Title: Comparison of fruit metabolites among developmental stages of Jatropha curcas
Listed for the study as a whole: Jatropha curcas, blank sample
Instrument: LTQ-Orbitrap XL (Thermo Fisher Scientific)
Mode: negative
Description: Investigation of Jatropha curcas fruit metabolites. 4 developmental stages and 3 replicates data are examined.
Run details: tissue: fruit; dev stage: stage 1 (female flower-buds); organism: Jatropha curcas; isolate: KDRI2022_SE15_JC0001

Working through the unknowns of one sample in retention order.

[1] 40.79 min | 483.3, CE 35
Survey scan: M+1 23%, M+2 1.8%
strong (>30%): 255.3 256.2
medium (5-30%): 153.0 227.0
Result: A weak lead: LPG 16:0, C22H45O9P, [M-H]-. A better scan would help confirm this. Estimated probability 0.66.

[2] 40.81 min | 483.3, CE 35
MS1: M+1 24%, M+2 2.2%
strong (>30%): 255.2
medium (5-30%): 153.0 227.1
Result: A weak lead: LPG 16:0, C22H45O9P, [M-H]-. Estimated probability 0.62.

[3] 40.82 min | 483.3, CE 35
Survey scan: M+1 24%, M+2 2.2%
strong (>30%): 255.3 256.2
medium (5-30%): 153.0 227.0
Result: Tentative composition C22H44O9P-. A better scan would help confirm this.

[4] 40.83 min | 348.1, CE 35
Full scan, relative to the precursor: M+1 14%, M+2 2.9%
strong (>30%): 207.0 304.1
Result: Tentatively Ampicillin, CC1(C)SC2C(NC(=O)C(N)c3ccccc3)C(=O)N2C1C(=O)O or a related isomer (C16H19N3O4S, [M-H]-). A better scan would help confirm this. Estimated probability 0.68.
Structure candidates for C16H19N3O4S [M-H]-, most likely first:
  Ampicillin, CC1(C)SC2C(NC(=O)C(N)c3ccccc3)C(=O)N2C1C(=O)O: 68%
  Penicillin T, CC1(C)SC2C(NC(=O)Cc3ccc(N)cc3)C(=O)N2C1C(=O)O: 3%
  not listed: 29%

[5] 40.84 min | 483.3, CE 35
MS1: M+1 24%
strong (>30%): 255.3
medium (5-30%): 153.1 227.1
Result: Tentative composition C22H44O9P-. A better scan would help confirm this.

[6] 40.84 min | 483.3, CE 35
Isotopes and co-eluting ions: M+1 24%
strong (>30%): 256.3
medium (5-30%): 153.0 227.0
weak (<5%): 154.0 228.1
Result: A weak lead: LPG 16:0, C22H45O9P, [M-H]-. A better scan would help confirm this. Estimated probability 0.67.

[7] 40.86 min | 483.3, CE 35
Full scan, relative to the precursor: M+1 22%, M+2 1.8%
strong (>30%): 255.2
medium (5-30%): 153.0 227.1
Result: Tentative composition C22H44O9P-. A better scan would help confirm this.

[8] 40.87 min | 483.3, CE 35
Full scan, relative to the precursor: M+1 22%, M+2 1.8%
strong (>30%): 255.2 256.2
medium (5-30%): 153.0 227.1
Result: Tentative composition C22H44O9P-. A better scan would help confirm this.

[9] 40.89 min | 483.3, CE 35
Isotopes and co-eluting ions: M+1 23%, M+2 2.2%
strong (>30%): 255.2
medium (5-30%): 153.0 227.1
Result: Tentative composition C22H44O9P-. A better scan would help confirm this.

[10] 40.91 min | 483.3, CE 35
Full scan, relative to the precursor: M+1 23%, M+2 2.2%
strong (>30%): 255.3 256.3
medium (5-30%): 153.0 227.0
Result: Tentative composition C22H44O9P-. A better scan would help confirm this.

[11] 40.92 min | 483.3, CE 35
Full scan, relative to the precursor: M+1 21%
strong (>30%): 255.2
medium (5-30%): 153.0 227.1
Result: The ion is C22H44O9P-. A better scan would help confirm this.

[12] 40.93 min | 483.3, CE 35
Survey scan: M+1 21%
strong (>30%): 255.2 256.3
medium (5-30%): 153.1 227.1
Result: A weak lead: LPG 16:0, C22H45O9P, [M-H]-. A better scan would help confirm this. Estimated probability 0.55.

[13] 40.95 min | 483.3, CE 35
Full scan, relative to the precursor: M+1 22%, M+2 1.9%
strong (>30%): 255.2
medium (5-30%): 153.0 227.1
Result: The ion is C22H44O9P-. A better scan would help confirm this.

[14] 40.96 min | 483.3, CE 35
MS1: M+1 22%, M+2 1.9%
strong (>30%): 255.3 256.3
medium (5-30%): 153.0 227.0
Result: Tentative composition C22H44O9P-. A better scan would help confirm this.

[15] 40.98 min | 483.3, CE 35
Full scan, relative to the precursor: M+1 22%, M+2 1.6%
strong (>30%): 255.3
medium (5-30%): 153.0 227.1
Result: The ion is C22H44O9P-. A better scan would help confirm this.
